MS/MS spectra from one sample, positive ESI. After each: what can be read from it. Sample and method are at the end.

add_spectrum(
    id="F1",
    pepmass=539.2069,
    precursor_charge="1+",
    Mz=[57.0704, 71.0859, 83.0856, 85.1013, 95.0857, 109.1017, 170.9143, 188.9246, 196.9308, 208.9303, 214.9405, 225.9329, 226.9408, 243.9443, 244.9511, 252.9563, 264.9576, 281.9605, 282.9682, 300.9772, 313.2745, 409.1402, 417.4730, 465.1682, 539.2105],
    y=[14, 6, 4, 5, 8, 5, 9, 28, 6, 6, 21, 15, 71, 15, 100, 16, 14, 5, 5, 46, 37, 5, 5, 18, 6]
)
Fragments with one fitting formula: 95.0857 C7H11+, 71.0859 C5H11+, 57.0704 C4H9+. It comes off at 6.6 min.

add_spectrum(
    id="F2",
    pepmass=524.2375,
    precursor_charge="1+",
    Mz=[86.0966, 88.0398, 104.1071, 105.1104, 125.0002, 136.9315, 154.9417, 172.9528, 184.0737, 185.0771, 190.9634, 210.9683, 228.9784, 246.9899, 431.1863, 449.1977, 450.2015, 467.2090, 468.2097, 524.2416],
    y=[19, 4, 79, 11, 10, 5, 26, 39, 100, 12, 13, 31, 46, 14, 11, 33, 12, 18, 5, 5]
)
Fragments with one fitting formula: 104.1071 C5H14NO+, 86.0966 C5H12N+. Commonly read as 104.1071 (choline), though other structures fit. It comes off at 6.6 min.

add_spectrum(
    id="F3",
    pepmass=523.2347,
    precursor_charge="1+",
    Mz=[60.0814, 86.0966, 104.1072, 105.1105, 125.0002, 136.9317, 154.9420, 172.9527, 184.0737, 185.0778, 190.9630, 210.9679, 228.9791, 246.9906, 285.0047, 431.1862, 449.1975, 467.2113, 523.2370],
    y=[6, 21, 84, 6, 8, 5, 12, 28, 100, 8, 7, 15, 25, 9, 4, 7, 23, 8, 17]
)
Fragments with one fitting formula: 104.1072 C5H14NO+, 86.0966 C5H12N+, 60.0814 C3H10N+. Commonly read as 104.1072 (choline), though other structures fit. It comes off at 6.6 min.

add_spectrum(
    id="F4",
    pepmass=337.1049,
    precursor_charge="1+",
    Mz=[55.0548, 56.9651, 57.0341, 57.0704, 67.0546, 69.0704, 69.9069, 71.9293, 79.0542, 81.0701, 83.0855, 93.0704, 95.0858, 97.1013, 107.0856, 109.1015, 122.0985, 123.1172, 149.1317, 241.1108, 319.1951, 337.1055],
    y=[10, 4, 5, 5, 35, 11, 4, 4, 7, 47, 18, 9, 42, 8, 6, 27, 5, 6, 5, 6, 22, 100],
    ion=["C4H7+", "", "C3H5O+", "C4H9+", "C5H7+", "C5H9+", "", "", "C6H7+", "C6H9+", "C6H11+", "C7H9+", "C7H11+", "C7H13+", "C8H11+", "C8H13+", "", "", "", "", "", "C18H18NaO5+ (precursor)"]
)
C18H18NaO5+; most likely C18H18O5 as [M+Na]+. No structure assigned. It comes off at 6.6 min.

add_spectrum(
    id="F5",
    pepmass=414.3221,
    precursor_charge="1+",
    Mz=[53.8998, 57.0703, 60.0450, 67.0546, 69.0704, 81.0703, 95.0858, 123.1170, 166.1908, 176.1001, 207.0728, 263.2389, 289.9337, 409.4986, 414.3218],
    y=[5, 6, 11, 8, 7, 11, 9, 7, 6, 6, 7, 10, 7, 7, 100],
    ion=["", "C4H9+", "C2H6NO+", "C5H7+", "C5H9+", "C6H9+", "C7H11+", "C9H15+", "", "", "", "", "", "", "C23H44NO5+ (precursor)"]
)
Best ion formula, uncertain: C23H44NO5+. It comes off at 6.7 min.

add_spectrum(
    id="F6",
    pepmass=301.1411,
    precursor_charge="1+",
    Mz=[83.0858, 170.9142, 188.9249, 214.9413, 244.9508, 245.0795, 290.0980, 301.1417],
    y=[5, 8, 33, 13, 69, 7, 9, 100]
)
Best ion formula, uncertain: C16H22NaO4+. A better scan would help confirm this. Much of the strong signal is not assigned to this ion. It comes off at 6.7 min.

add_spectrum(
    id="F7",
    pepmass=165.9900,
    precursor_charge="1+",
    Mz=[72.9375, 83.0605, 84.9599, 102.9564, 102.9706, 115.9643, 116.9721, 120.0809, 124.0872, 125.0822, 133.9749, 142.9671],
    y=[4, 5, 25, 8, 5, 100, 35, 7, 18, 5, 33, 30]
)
Likely inorganic or metal-containing ion. It comes off at 6.8 min.

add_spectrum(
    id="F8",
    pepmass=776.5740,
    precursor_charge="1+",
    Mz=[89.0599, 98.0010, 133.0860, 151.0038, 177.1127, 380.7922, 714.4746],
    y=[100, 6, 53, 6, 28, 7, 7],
    ion=["C4H9O2+", "", "C6H13O3+", "", "C8H17O4+", "", ""]
)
Best ion formula, uncertain: C38H82NO14+. It comes off at 6.8 min.
Ranked candidates for C38H78O14 [M+NH4]+: 0.46 CCCCCCCCCCCCOCCOCCOCCOCCOCCOCCOCCOCCOCCOCCOCCOCCOCCO | 0.54 none of these

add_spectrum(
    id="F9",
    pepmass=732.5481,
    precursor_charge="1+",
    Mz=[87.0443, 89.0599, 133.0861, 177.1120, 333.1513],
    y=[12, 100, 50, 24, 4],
    ion=["C4H7O2+", "C4H9O2+", "C6H13O3+", "C8H17O4+", ""]
)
[M+NH4]+ of C36H74O13; a weak lead is CCCCCCCCCCCCOCCOCCOCCOCCOCCOCCOCCOCCOCCOCCOCCOCCO or something close to it. It comes off at 6.9 min.
Ranked candidates for C36H74O13 [M+NH4]+: 0.51 CCCCCCCCCCCCOCCOCCOCCOCCOCCOCCOCCOCCOCCOCCOCCOCCO | 0.49 none of these

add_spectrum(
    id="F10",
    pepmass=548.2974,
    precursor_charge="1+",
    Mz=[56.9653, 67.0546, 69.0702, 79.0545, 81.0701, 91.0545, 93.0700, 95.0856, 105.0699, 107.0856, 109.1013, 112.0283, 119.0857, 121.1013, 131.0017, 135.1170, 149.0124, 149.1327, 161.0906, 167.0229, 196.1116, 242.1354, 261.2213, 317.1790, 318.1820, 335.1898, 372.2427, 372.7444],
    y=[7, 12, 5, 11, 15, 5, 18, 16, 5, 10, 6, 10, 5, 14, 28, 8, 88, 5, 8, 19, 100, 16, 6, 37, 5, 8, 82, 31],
    ion=["", "C5H7+", "C5H9+", "C6H7+", "C6H9+", "C7H7+", "C7H9+", "C7H11+", "C8H9+", "C8H11+", "C8H13+", "", "C9H11+", "C9H13+", "", "C10H15+", "", "C11H17+", "", "", "C14H14N+", "C10H21NNaO4+", "C18H29O+", "", "", "", "", ""]
)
A weak lead: LPS 18:0, C24H48NO9P, [M+Na]+. A better scan would help confirm this. It comes off at 6.9 min.

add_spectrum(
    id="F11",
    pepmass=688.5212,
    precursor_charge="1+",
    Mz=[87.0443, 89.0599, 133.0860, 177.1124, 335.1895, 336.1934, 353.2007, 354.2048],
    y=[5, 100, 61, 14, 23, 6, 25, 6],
    ion=["C4H7O2+", "C4H9O2+", "C6H13O3+", "C8H17O4+", "", "", "", ""]
)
C34H74NO12+; most likely C34H70O12 as [M+NH4]+. No structure assigned. Class: Organooxygen compounds. It comes off at 6.9 min.
Ranked candidates for C34H70O12 [M+NH4]+: 0.36 CCCCCCCCCCCCOCCOCCOCCOCCOCCOCCOCCOCCOCCOCCOCCO | 0.04 CCCCCCCCCCC(C)OCCOCCOCCOCCOCCOCCOCCOCCOCCOCCOCCO (in silico) | 0.60 none of these

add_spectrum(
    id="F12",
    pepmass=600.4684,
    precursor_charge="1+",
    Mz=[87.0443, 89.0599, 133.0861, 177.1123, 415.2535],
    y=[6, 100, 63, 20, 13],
    ion=["C4H7O2+", "C4H9O2+", "C6H13O3+", "C8H17O4+", "C18H39O10+ (C12H27N lost)"]
)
Likely Polidocanol, CCCCCCCCCCCCOCCOCCOCCOCCOCCOCCOCCOCCOCCO or a close isomer (C30H62O10, [M+NH4]+). It comes off at 6.9 min.
Ranked candidates for C30H62O10 [M+NH4]+: 0.86 Polidocanol, CCCCCCCCCCCCOCCOCCOCCOCCOCCOCCOCCOCCOCCO | 0.14 none of these

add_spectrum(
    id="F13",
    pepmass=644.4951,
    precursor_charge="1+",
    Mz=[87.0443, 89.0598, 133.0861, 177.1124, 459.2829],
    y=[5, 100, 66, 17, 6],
    ion=["C4H7O2+", "C4H9O2+", "C6H13O3+", "C8H17O4+", "C20H43O11+ (C12H27N lost)"]
)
C32H70NO11+; most likely C32H66O11 as [M+NH4]+. No structure assigned. It comes off at 6.9 min.
Ranked candidates for C32H66O11 [M+NH4]+: 0.37 CCCCCCCCCCCCOCCOCCOCCOCCOCCOCCOCCOCCOCCOCCO | 0.06 CC(C)CC(C)CC(CC(C)C)OCCOCCOCCOCCOCCOCCOCCOCCOCCOCCO | 0.04 CCCCCCCCCCC(C)OCCOCCOCCOCCOCCOCCOCCOCCOCCOCCO (in silico) | 0.53 none of these

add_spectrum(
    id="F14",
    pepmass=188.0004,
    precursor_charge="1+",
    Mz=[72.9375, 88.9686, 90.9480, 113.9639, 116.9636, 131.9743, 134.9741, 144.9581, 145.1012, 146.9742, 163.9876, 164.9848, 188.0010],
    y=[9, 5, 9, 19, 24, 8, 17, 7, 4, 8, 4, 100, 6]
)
Likely inorganic or metal-containing ion. It comes off at 6.9 min.

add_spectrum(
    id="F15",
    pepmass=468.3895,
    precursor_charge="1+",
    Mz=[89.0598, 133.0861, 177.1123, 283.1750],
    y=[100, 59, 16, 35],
    ion=["", "", "", "C12H27O7+ (C12H27N lost)"]
)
C24H54NO7+; most likely C24H50O7 as [M+NH4]+. No structure assigned. It comes off at 7.0 min.
Ranked candidates for C24H50O7 [M+NH4]+: 0.15 Hexaethylene glycol monododecyl ether, CCCCCCCCCCCCOCCOCCOCCOCCOCCOCCO | 0.05 CCCCCCCCCCC(C)OCCOCCOCCOCCOCCOCCO (in silico) | 0.04 CCCCCCCC(CCCC)OCCOCCOCCOCCOCCOCCO | 0.76 none of these

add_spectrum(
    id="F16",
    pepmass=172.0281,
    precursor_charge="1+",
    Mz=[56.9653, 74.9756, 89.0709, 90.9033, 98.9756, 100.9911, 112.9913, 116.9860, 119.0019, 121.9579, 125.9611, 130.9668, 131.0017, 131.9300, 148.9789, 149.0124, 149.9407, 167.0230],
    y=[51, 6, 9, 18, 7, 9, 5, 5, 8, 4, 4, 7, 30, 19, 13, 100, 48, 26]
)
Likely calcium adduct ion: CaC6H9N2Na+. It comes off at 7.0 min.

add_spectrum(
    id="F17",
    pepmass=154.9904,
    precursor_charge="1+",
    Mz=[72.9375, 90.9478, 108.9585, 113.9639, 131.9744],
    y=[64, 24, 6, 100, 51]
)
Likely inorganic or metal-containing ion. It comes off at 7.0 min.

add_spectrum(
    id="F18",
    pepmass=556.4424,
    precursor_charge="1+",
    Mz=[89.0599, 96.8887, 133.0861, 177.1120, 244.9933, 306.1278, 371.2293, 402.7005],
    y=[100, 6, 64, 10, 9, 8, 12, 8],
    ion=["C4H9O2+", "", "C6H13O3+", "C8H17O4+", "", "", "C16H35O9+ (C12H27N lost)", ""]
)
Likely Octaethylene glycol monododecyl ether, CCCCCCCCCCCCOCCOCCOCCOCCOCCOCCOCCOCCO or a close isomer (C28H58O9, [M+NH4]+). Class: Organooxygen compounds. It comes off at 7.0 min.
Ranked candidates for C28H58O9 [M+NH4]+: 0.73 Octaethylene glycol monododecyl ether, CCCCCCCCCCCCOCCOCCOCCOCCOCCOCCOCCOCCO | 0.27 none of these

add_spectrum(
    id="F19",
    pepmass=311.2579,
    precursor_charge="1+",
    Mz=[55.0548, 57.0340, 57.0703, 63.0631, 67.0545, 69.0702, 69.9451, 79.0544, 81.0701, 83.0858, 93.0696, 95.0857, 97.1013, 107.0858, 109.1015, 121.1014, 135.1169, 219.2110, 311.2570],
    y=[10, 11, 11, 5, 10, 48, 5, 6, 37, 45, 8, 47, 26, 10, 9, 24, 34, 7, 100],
    ion=["C4H7+", "C3H5O+", "C4H9+", "", "C5H7+", "C5H9+", "", "C6H7+", "C6H9+", "C6H11+", "C7H9+", "C7H11+", "C7H13+", "C8H11+", "C8H13+", "C9H13+ (C10H22O3 lost)", "C10H15+ (C9H20O3 lost)", "C16H27+ (C3H8O3 lost)", "C19H35O3+ (precursor)"]
)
C19H35O3+; most likely C19H36O4 as [M+H-H2O]+. No structure assigned. It comes off at 7.1 min.

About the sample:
Sample origin: Mus musculus
MS platform: Q Exactive
Preparation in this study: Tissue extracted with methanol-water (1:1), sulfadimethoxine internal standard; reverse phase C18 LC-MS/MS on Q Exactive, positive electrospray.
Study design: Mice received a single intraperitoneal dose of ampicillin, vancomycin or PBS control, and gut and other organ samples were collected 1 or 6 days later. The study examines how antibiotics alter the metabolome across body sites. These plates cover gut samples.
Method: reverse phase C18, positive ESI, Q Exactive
Extract: methanol-water (1:1)
Material: stomach
Project: ABX 3D Mouse Plates 1-16
Repository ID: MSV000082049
